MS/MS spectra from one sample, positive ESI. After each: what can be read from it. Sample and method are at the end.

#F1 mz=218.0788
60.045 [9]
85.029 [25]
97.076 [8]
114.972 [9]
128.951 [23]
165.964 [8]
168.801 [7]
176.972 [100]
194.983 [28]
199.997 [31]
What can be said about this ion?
Ion formula C10H13NNaO3+; adduct and structure open. Another ion of the same compound would help confirm this. Much of the strong signal is not assigned to this ion. RT = 4.0 min

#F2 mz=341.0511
115.037 [100] C3H8NaO3+
149.022 [11]
201.061 [4] C5H13O8+
212.983 [6]
216.211 [7]
230.982 [4] C4H7O9S+
230.994 [31]
249.004 [21] C6H10NaO7S+ (C3H8O3 lost)
281.018 [5]
341.052 [56] C9H18NaO10S+ precursor
Annotation?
Tentatively O=S(=O)(O)CC1OC(OCC(O)CO)C(O)C(O)C1O or a related isomer (C9H18O10S, [M+Na]+). Class: Glycerolipids. RT = 4.0 min.
Candidates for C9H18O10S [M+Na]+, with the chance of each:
0.70 O=S(=O)(O)CC1OC(OCC(O)CO)C(O)C(O)C1O
0.13 O=S(=O)(O)CC1OC(OC(CO)CO)C(O)C(O)C1O
0.17 not listed

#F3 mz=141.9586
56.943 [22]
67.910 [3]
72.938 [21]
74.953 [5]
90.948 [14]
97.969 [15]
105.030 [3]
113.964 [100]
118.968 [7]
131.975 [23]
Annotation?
Likely inorganic or metal-containing ion. RT = 4.0 min

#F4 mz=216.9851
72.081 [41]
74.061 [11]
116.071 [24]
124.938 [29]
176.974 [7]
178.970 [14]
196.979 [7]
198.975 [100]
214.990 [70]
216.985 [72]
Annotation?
Losses from the precursor: H2O to 198.975. No confident formula. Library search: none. RT = 4.0 min

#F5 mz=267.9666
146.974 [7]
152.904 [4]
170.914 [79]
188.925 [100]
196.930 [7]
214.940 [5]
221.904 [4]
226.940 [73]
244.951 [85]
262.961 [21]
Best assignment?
Likely inorganic or metal-containing ion. RT = 4.0 min

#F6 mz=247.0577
75.045 [3]
98.985 [100] H4O4P+
136.931 [3]
154.942 [4]
155.011 [3]
172.953 [3]
173.021 [61] C3H10O6P+ (C3H6O2 lost)
210.968 [4]
228.979 [15]
247.058 [10] C6H16O8P+ precursor
Identity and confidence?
[M+H]+ of C6H15O8P, probably glycero-3-phospho-(1'-glycerol), O=P(O)(OCC(O)CO)OCC(O)CO. RT = 4.0 min.
Candidates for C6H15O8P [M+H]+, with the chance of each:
0.72 glycero-3-phospho-(1'-glycerol), O=P(O)(OCC(O)CO)OCC(O)CO
0.04 O=P(O)(OCC(O)CO)OC(CO)CO
0.24 not listed

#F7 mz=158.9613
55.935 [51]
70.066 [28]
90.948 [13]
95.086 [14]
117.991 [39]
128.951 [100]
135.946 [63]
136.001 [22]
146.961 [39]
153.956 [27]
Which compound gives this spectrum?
Likely inorganic or metal-containing ion. RT = 4.0 min

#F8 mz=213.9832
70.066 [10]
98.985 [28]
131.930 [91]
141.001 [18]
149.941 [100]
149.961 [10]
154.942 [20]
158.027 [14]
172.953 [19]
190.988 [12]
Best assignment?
Likely inorganic or metal-containing ion. RT = 4.1 min

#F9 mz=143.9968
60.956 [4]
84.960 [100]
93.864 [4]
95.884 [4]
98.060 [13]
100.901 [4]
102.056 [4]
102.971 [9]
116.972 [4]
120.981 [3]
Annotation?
Probably not a sample metabolite as such: calcium adduct ion, CaC4H5N2Na+. RT = 4.1 min

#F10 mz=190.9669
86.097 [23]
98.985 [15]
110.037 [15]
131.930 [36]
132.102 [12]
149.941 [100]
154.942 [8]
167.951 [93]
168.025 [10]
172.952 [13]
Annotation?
Likely inorganic or metal-containing ion. RT = 4.1 min

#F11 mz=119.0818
60.045 [100] C2H6NO+ (C2H5NO lost)
91.055 [10]
106.893 [5]
Which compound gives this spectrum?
Ion formula probably C4H11N2O2+. RT = 4.1 min

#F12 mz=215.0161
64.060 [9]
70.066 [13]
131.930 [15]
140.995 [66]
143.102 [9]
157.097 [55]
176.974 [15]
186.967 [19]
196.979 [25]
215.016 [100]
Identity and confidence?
No confident formula. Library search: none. RT = 4.1 min

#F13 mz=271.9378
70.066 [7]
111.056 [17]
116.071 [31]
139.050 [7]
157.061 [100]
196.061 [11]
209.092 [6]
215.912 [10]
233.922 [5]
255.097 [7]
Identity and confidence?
Likely inorganic or metal-containing ion. This scan alone may not settle the call. RT = 4.1 min

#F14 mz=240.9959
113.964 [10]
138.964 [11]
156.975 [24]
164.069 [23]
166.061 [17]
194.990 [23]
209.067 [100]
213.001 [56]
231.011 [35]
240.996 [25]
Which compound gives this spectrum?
Losses from the precursor: CO to 213.001, CH2O2 to 194.990. No confident formula. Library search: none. RT = 4.1 min

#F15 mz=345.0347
72.917 [7]
74.085 [6]
98.985 [100] H4O4P+
109.043 [6]
144.176 [6]
173.021 [66] C3H10O6P+
188.925 [12]
228.978 [13]
246.988 [7]
319.957 [7]
Which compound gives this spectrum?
Likely formula C3H9O6P ([2M+H]+, ion C6H19O12P2+). Another ion of the same compound would help confirm this. RT = 4.1 min

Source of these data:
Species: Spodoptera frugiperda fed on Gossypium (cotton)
Mass spectrometer: Q Exactive
Preparation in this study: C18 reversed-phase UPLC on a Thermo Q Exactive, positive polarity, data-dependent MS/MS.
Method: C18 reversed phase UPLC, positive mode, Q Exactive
Material: larval midgut content
Study: Massive Cotton pos gutcontent faeces
